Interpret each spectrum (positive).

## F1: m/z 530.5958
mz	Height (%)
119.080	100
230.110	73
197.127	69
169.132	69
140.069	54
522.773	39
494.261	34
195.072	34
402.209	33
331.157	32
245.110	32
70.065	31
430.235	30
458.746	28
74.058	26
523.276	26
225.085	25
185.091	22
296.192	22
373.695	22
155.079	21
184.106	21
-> Low-mass fragments fit 119.080 C4H11N2O2+, 70.065 C4H8N+. RT 277 s.

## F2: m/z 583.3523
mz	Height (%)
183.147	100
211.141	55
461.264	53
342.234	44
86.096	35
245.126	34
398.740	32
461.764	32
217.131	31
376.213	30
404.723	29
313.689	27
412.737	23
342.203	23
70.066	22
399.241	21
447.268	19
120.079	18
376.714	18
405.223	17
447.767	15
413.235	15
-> Low-mass fragments fit 86.096 C5H12N+, 70.066 C4H8N+. RT 277 s.

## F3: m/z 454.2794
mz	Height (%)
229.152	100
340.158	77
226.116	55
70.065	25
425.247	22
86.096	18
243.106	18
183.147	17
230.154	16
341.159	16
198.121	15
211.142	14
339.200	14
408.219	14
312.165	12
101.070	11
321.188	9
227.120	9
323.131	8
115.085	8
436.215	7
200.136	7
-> Low-mass fragments fit 86.096 C5H12N+, 70.065 C4H8N+. RT 275 s.

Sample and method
Source given for the study: food metagenome
Instrument: maXis
Method: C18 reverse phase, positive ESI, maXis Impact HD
Material: food
Extract: ethanol-water
Project: GFOP - Food - Plate1-26;28
Tags: Food, Global FoodOmics, GFOP, Beverage
